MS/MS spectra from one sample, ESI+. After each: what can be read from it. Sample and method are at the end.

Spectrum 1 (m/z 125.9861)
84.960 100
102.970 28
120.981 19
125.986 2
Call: Reads as calcium adduct ion (CaC3H4NO2+). It comes off at 4.9 min.

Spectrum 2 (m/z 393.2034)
120.987 15
243.136 27 C12H15N6+
393.204 100 C21H25N6O2+ precursor
Call: Best ion formula, uncertain: C21H25N6O2+. A better scan would help confirm this. It comes off at 4.9 min.

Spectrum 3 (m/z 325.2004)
111.044 5 C6H7O2+
115.039 3
153.055 9 C8H9O3+
163.112 2
181.050 5 C9H9O4+
181.122 3
191.106 5 C12H15O2+
209.117 100 C12H17O3+
219.101 3
237.112 68 C13H17O4+ loss of C5H12O
269.138 17 C14H21O5+ loss of C4H8
293.174 6 C17H25O4+ loss of CH4O
325.205 4
Call: Likely formula C18H28O5 ([M+H]+, ion C18H29O5+). It comes off at 4.9 min.

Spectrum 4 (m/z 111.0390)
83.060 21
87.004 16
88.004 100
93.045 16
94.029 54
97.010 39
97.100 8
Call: No formula scored well. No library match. It comes off at 4.9 min.

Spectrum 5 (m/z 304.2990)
91.054 54 C7H7+
212.237 33 C14H30N+ loss of C7H8
304.299 100 C21H38N+ precursor
Call: [M]+ of C21H38N: Benzododecinium, CCCCCCCCCCCC[N+](C)(C)Cc1ccccc1, or an isomer much like it. Class: Benzene and substituted derivatives. It comes off at 5.0 min.
Chance of each structure for C21H38N [M]+: Benzododecinium, CCCCCCCCCCCC[N+](C)(C)Cc1ccccc1 97%; something else 3%

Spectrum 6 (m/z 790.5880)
81.070 4
87.044 8 C4H7O2+
97.065 7 C6H9O+
99.080 11 C6H11O+
101.096 6 C6H13O+
115.075 30 C6H11O2+
117.091 100 C6H13O2+
157.122 7 C9H17O2+
159.138 3
175.133 39 C9H19O3+
233.175 12 C12H25O4+
291.216 3
447.345 5
Call: [M+NH4]+ of C39H80O14, probably CC(O)COC(C)COC(C)COC(C)COC(C)COC(C)COC(C)COC(C)COC(C)COC(C)COC(C)COC(C)COC(C)CO. Class: Organooxygen compounds. It comes off at 5.1 min.
Chance of each structure for C39H80O14 [M+NH4]+: CC(O)COC(C)COC(C)COC(C)COC(C)COC(C)COC(C)COC(C)COC(C)COC(C)COC(C)COC(C)COC(C)CO 76%; something else 24%

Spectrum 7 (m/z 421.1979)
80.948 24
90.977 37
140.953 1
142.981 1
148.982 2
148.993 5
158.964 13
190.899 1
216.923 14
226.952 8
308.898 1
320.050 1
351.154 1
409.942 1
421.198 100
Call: The ion is C24H30NaO5+. Another ion of the same compound would help confirm this. It comes off at 5.1 min.

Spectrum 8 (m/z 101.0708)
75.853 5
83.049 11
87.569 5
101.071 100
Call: Best ion formula, uncertain: C4H9N2O+. A better scan would help confirm this. It comes off at 5.1 min.

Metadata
Sample origin: Homo sapiens
Acquired on: Q Exactive
Study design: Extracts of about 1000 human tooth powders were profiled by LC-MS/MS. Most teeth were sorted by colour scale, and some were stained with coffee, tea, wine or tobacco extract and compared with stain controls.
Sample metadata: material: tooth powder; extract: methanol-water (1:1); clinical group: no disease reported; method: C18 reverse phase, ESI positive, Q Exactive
Data set: phase2 1000 teeth
MassIVE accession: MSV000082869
